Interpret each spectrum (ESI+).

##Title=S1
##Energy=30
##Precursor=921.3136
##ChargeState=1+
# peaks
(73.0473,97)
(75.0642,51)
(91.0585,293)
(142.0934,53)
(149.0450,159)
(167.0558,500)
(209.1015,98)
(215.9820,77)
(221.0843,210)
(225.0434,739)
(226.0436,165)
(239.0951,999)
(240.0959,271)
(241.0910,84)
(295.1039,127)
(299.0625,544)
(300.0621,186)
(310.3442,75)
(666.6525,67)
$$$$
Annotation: Reads as siloxane background ion. Estimated probability 0.95. RT = 42.0 min

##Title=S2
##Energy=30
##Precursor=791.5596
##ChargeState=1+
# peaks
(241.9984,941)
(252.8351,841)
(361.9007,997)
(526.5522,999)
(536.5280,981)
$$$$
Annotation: Best ion formula, uncertain: C48H80KO6+. Another ion of the same compound would help confirm this. RT = 42.0 min

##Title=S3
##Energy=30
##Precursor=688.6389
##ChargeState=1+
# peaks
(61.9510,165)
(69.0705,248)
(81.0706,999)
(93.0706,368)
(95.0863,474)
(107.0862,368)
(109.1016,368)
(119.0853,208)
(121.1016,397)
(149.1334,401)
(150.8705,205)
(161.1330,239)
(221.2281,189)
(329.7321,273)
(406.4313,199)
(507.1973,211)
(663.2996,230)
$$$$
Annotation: No confident match or formula. RT = 42.3 min

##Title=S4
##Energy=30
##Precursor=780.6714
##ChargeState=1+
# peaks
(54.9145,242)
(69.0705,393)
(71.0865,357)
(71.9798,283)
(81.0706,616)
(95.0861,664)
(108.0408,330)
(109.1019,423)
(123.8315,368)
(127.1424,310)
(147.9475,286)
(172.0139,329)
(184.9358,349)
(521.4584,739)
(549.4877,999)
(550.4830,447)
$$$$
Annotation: Best ion formula, uncertain: C47H90NO7+. This spectrum alone may not be enough to confirm it. Estimated probability 0.81. RT = 42.4 min.
Fragment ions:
69.0705 C5H9+
71.0865 C5H11+
81.0706 C6H9+
95.0861 C7H11+
109.1019 C8H13+
521.4584 C33H61O4+
549.4877 C35H65O4+
550.4830 C34H64NO4+

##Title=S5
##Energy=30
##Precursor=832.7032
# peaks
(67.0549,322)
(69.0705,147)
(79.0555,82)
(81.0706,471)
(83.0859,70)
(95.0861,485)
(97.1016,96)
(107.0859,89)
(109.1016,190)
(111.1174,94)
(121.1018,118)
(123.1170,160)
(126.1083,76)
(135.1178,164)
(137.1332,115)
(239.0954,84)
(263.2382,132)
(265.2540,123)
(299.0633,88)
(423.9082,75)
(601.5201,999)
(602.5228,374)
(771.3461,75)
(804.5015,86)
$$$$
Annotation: Not annotated. RT = 42.8 min

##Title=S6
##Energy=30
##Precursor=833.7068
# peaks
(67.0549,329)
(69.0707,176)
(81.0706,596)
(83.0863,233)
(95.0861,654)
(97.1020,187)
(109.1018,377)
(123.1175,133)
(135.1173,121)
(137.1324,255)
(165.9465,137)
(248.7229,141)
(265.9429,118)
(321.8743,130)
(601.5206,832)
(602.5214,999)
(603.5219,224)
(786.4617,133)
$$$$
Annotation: No annotation. RT = 42.8 min

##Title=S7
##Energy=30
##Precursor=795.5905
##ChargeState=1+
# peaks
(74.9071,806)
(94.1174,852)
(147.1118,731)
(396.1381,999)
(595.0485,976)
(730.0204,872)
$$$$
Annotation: Best ion formula, uncertain: C48H84KO6+. Another ion of the same compound would help confirm this. Some main peaks are unassigned, so the spectrum may be mixed. RT = 43.5 min

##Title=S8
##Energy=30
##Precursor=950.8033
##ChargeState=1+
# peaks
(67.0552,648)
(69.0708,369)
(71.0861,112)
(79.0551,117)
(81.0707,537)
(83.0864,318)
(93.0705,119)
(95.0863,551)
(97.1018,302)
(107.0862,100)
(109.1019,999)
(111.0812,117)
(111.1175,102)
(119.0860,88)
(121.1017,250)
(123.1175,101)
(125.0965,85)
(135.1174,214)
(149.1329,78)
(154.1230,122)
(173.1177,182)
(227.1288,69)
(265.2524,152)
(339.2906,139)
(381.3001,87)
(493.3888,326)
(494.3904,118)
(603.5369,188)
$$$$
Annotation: No annotation. RT = 45.7 min

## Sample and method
Organism listed for the study: Reticulitermes speratus
Instrument: Q Exactive
Sample: tissue: Worker midgut content; organism: Reticulitermes speratus; isolate: WMC_MT552
Repository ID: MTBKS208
